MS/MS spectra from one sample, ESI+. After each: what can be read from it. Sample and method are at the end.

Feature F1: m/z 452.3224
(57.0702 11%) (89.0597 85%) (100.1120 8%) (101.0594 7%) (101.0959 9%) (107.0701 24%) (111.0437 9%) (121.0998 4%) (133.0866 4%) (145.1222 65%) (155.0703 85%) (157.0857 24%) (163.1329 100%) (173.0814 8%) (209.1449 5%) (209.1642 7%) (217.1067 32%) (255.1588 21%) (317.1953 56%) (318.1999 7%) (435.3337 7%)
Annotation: [M+NH4]+ of C22H42O8; best candidate, uncertain: Bis[2-(2-butoxyethoxy)ethyl] hexandioate, CCCCOCCOCCOC(=O)CCCCC(=O)OCCOCCOCCCC. RT 10.2 min.
Chance of each structure for C22H42O8 [M+NH4]+: 70% Bis[2-(2-butoxyethoxy)ethyl] hexandioate, CCCCOCCOCCOC(=O)CCCCC(=O)OCCOCCOCCCC; 3% bis[2-(2-butoxyethoxy)ethyl] 2-propylpropanedioate, CCCCOCCOCCOC(=O)C(CCC)C(=O)OCCOCCOCCCC; 27% none of these
Peaks: 57.0702: C4H9+; 89.0597: C4H9O2+; 101.0594: C5H9O2+; 101.0959: C6H13O+; 107.0701: C4H11O3+; 111.0437: C6H7O2+; 133.0866: C6H13O3+; 145.1222: C8H17O2+; 155.0703: C8H11O3+; 157.0857: C8H13O3+; 163.1329: C8H19O3+; 173.0814: C8H13O4+; 217.1067: C10H17O5+

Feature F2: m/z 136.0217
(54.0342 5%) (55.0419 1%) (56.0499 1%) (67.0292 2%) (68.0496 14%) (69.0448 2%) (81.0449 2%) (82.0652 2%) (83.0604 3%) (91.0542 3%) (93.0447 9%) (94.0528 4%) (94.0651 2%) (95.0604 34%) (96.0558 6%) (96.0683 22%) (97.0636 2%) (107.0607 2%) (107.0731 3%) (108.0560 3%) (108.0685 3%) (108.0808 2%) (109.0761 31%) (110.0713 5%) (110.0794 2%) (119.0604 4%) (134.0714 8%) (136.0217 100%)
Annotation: Best ion formula, uncertain: C7H6NS+. The call may need more than this one scan. RT 10.6 min.

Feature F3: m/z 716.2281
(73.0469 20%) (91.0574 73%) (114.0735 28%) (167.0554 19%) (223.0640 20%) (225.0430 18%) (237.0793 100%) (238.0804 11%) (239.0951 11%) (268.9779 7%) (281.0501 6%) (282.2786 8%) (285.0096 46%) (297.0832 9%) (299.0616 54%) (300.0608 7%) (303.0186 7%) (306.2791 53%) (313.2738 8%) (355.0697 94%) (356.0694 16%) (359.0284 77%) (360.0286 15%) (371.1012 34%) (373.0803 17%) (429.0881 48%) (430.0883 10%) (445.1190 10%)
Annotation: Reads as siloxane background ion. RT 10.2 min.

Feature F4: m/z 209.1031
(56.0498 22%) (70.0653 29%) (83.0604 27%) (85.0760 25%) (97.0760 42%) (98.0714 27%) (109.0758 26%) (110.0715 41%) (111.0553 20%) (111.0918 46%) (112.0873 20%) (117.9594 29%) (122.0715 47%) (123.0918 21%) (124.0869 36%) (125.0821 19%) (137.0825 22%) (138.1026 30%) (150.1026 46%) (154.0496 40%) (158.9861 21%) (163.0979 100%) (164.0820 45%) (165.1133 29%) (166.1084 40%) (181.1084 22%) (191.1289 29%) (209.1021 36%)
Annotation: Best ion formula, uncertain: C9H13N4O2+. RT 10.3 min.
Peaks: 56.0498: C3H6N+; 70.0653: C4H8N+; 83.0604: C4H7N2+; 85.0760: C4H9N2+; 97.0760: C5H9N2+; 98.0714: C4H8N3+; 109.0758: C6H9N2+; 110.0715: C5H8N3+; 111.0553: C5H7N2O+; 111.0918: C6H11N2+; 112.0873: C5H10N3+; 122.0715: C6H8N3+; 123.0918: C7H11N2+; 124.0869: C6H10N3+; 125.0821: C5H9N4+; 137.0825: C6H9N4+; 138.1026: C7H12N3+; 150.1026: C8H12N3+; 163.0979: C8H11N4+; 164.0820: C8H10N3O+; 165.1133: C8H13N4+; 181.1084: C8H13N4O+; 209.1021: C9H13N4O2+ (precursor)

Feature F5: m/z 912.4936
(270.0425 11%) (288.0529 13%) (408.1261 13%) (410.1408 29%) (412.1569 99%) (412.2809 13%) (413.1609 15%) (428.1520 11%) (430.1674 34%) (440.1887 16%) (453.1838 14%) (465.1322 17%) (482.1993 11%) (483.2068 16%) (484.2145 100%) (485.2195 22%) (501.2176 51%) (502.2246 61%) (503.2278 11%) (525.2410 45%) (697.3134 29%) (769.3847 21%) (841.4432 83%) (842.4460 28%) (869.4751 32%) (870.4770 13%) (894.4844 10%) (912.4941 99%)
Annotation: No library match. Formula: undetermined. Losses from the precursor: H2O to 894.4844. RT 10.5 min.

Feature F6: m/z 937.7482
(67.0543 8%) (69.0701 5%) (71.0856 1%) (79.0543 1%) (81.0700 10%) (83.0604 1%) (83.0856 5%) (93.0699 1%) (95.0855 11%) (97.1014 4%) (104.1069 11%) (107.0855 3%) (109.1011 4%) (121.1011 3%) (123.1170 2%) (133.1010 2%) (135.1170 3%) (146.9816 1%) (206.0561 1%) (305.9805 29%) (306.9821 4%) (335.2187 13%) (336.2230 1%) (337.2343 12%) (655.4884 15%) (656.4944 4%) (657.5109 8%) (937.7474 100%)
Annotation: Best ion formula, uncertain: C57H102NaO8+. A better scan would help confirm this. RT 10.3 min.
Peaks: 67.0543: C5H7+; 69.0701: C5H9+; 71.0856: C5H11+; 79.0543: C6H7+; 81.0700: C6H9+; 83.0856: C6H11+; 93.0699: C7H9+; 95.0855: C7H11+; 97.1014: C7H13+; 107.0855: C8H11+; 109.1011: C8H13+; 121.1011: C9H13+; 123.1170: C9H15+; 133.1010: C10H13+; 135.1170: C10H15+; 335.2187: C18H32NaO4+; 337.2343: C18H34NaO4+; 657.5109: C41H69O6+; 937.7474: C57H102NaO8+ (precursor)

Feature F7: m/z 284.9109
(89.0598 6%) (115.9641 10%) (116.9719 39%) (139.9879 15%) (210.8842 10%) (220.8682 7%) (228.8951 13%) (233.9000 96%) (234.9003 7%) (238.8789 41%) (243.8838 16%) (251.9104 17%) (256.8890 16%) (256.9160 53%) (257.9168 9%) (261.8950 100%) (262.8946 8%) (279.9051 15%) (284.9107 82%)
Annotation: Reads as inorganic or metal-containing ion. RT 10.3 min.

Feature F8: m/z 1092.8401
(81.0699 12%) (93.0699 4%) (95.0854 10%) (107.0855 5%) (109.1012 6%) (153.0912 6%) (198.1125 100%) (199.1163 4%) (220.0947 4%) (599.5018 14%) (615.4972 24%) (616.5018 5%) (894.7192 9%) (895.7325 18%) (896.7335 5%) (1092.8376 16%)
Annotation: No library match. Formula: undetermined. Small ions: 109.1012 C8H13+, 107.0855 C8H11+, 95.0854 C7H11+, 81.0699 C6H9+. RT 10.5 min.

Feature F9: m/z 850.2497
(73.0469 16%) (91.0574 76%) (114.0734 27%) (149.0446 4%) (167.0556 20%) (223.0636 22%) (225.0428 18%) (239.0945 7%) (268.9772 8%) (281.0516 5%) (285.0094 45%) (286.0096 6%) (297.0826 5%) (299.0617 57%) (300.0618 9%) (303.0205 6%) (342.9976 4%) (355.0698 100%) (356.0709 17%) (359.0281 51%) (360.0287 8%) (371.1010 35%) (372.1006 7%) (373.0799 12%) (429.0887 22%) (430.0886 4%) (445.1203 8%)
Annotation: Reads as siloxane background ion. RT 10.4 min.

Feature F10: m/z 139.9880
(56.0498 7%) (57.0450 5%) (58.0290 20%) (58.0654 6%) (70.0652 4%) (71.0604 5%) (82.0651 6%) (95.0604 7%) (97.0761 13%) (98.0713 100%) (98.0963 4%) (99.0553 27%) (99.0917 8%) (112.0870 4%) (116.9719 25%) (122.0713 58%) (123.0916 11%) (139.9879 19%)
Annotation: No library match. Formula: undetermined. RT 10.6 min.

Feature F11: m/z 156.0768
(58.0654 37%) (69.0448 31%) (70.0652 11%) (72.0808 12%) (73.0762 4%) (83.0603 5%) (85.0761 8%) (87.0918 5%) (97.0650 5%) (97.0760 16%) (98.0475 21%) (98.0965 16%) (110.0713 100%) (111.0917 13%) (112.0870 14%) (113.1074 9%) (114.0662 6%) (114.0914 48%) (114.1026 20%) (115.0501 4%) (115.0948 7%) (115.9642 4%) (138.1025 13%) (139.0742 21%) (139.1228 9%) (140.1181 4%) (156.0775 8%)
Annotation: [M+H]+ of C6H9N3O2; best candidate, uncertain: histidine, NC(Cc1c[nH]cn1)C(=O)O. RT 10.2 min.
Chance of each structure for C6H9N3O2 [M+H]+: 58% histidine, NC(Cc1c[nH]cn1)C(=O)O; 42% none of these
Peaks: 58.0654: C3H8N+; 69.0448: C3H5N2+; 70.0652: C4H8N+; 72.0808: C4H10N+; 73.0762: C3H9N2+; 83.0603: C4H7N2+; 85.0761: C4H9N2+; 97.0760: C5H9N2+; 110.0713: C5H8N3+; 112.0870: C5H10N3+; 114.0662: C4H8N3O+; 115.0501: C4H7N2O2+; 139.0742: C6H9N3O+•; 156.0775: C6H10N3O2+ (precursor)

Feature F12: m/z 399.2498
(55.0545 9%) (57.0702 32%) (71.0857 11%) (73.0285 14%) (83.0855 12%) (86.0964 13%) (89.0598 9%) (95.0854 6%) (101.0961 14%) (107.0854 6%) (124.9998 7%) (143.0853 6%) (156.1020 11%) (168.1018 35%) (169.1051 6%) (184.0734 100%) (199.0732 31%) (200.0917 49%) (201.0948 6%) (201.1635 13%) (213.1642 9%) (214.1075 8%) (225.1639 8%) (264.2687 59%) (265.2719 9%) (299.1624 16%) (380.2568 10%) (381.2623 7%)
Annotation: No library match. Formula: undetermined. Small ions: 156.1020 C8H14NO2+, 143.0853 C11H11+, 107.0854 C8H11+, 101.0961 C6H13O+, 95.0854 C7H11+, 89.0598 C4H9O2+, 86.0964 C5H12N+, 83.0855 C6H11+, 73.0285 C3H5O2+, 71.0857 C5H11+, 57.0702 C4H9+, 55.0545 C4H7+. RT 10.2 min.

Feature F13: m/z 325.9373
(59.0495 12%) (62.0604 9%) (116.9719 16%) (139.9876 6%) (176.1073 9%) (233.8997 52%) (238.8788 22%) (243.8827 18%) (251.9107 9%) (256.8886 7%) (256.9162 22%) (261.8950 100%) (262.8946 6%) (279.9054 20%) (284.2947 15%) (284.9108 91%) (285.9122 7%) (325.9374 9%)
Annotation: Reads as inorganic or metal-containing ion. RT 10.4 min.

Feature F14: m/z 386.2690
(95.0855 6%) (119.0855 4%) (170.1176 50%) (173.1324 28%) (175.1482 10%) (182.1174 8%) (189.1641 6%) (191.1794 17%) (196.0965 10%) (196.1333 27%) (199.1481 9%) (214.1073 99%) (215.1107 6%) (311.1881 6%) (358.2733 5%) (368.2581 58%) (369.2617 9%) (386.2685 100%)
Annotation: C24H36NO3+; most likely C24H35NO3 as [M+H]+. No structure assigned. RT 10.6 min.
Peaks: 95.0855: C7H11+; 119.0855: C9H11+; 170.1176: C9H16NO2+; 173.1324: C13H17+; 175.1482: C13H19+; 182.1174: C10H16NO2+; 189.1641: C14H21+; 191.1794: C14H23+; 196.0965: C10H14NO3+; 196.1333: C11H18NO2+; 199.1481: C15H19+; 358.2733: C23H36NO2+; 368.2581: C24H34NO2+; 386.2685: C24H36NO3+ (precursor)

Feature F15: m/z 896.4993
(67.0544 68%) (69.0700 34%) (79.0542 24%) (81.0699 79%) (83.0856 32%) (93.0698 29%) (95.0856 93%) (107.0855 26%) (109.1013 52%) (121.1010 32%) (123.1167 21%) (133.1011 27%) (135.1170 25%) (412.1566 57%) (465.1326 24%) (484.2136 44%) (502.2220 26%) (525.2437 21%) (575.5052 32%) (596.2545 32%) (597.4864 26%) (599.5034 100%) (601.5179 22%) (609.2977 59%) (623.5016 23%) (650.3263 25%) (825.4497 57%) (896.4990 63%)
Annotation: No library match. Formula: undetermined. Small ions: 135.1170 C10H15+, 133.1011 C10H13+, 123.1167 C9H15+, 121.1010 C9H13+, 109.1013 C8H13+, 107.0855 C8H11+, 95.0856 C7H11+, 93.0698 C7H9+, 83.0856 C6H11+, 81.0699 C6H9+, 79.0542 C6H7+, 69.0700 C5H9+, 67.0544 C5H7+. RT 10.6 min.

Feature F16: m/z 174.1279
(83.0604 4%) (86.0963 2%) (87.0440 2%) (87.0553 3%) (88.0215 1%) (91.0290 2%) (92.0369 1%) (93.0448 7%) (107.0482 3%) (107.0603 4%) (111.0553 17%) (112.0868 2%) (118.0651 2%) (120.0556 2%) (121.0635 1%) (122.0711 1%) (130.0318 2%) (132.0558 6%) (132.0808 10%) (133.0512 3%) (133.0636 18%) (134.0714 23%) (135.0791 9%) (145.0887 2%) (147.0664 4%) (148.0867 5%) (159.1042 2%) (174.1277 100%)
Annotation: Best ion formula, uncertain: C12H16N+. The call may need more than this one scan. RT 10.4 min.

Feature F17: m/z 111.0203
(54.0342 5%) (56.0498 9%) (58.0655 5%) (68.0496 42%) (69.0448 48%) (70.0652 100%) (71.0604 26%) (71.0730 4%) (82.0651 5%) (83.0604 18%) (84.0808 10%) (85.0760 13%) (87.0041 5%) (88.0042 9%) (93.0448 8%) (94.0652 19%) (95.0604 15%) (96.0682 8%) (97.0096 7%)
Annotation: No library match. Formula: undetermined. RT 10.6 min.

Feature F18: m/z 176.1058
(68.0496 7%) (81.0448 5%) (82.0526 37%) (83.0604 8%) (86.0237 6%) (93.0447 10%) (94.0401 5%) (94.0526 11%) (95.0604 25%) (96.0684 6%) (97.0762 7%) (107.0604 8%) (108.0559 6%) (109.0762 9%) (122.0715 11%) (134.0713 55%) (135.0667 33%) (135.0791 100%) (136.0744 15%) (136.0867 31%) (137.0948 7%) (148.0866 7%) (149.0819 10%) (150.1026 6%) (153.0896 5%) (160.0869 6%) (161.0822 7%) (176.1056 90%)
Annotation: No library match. Formula: undetermined. Small ions: 161.0822 C8H9N4+, 160.0869 C9H10N3+, 148.0866 C8H10N3+, 136.0867 C7H10N3+, 135.0667 C6H7N4+, 134.0713 C7H8N3+, 122.0715 C6H8N3+, 109.0762 C6H9N2+, 108.0559 C5H6N3+, 107.0604 C6H7N2+, 68.0496 C4H6N+. RT 10.3 min.

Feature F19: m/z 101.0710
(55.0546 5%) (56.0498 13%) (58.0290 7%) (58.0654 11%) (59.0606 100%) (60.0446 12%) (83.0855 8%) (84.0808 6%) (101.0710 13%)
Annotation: C4H9N2O+; most likely C4H8N2O as [M+H]+. No structure assigned. RT 10.3 min.
Peaks: 56.0498: C3H6N+; 58.0290: C2H4NO+; 58.0654: C3H8N+; 59.0606: C2H7N2+; 60.0446: C2H6NO+; 101.0710: C4H9N2O+ (precursor)

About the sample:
Acquired on: Q Exactive
This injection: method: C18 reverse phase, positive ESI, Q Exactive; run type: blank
Study: Chemical and Genetic Fungal Diversity
MassIVE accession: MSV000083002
